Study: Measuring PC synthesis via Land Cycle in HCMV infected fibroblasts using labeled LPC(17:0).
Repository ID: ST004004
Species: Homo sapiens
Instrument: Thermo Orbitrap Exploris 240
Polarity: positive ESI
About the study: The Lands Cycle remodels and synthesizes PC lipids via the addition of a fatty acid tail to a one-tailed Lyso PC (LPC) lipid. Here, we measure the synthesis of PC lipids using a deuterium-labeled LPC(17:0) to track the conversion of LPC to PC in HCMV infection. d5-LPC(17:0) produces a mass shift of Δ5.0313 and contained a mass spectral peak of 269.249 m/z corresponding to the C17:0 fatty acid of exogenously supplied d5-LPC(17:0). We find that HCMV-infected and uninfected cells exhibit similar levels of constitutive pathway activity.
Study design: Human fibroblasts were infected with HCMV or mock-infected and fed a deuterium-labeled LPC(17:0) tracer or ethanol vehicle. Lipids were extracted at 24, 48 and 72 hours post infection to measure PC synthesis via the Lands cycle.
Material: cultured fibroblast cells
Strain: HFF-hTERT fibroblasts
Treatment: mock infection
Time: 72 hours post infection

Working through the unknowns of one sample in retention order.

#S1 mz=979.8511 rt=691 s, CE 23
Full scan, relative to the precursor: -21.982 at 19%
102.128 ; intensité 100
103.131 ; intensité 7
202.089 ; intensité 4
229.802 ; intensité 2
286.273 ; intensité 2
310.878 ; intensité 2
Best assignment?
Ion formula C63H112NO6+; adduct and structure open. What was isolated is the M+1 isotope of that ion. Estimated probability 0.91.

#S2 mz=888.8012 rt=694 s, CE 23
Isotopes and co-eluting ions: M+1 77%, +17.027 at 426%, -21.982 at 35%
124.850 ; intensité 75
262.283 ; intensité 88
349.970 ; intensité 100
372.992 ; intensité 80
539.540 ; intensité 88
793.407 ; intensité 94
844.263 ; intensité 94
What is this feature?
Ion formula probably C56H106NO6+. Much of the strong signal is not assigned to this ion.

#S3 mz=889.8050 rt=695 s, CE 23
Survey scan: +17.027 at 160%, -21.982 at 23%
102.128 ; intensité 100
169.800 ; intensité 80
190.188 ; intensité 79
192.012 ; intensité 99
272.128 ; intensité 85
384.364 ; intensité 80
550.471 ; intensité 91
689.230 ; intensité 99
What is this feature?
Ion formula probably C56H106NO6+. What was isolated is the M+1 isotope of that ion.

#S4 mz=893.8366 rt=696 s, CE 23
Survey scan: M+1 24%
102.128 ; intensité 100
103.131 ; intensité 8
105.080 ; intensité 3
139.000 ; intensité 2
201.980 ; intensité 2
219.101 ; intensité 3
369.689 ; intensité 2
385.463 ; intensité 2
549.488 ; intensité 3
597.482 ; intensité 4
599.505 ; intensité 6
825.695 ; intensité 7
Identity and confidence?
Ion formula probably C56H110NO6+. What was isolated is the M+1 isotope of that ion. Estimated probability 0.86.

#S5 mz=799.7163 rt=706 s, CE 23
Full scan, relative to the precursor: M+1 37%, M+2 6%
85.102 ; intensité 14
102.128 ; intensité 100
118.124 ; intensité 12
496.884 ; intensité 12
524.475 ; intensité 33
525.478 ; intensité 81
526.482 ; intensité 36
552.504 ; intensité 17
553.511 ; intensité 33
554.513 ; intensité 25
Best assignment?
No formula scored well. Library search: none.

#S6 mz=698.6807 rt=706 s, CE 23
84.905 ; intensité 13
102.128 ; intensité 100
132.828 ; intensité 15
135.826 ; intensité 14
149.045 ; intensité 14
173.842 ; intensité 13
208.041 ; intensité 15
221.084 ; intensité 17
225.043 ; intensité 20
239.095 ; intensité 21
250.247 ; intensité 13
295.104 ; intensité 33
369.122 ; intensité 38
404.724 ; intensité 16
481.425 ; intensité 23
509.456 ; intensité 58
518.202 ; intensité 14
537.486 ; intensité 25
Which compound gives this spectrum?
Ion formula probably C47H88NO2+. Much of the strong signal is not assigned to this ion. The spectrum may be mixed.

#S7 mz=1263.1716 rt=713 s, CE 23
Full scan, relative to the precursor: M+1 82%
161.177 ; intensité 6
369.351 ; intensité 100 C27H45+
370.356 ; intensité 8
433.790 ; intensité 6
546.526 ; intensité 6
573.315 ; intensité 6
Annotation?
A weak lead: CE 16:1, C43H74O2, [2M+NH4]+. This ion alone may not settle the call. Estimated probability 0.66.

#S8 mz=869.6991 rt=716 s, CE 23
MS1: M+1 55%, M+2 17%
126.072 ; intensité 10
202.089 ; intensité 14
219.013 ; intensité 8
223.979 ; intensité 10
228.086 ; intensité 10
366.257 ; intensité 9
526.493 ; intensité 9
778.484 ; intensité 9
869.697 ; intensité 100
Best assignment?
Ion formula C53H98KO6+; adduct and structure open. This ion alone may not settle the call.
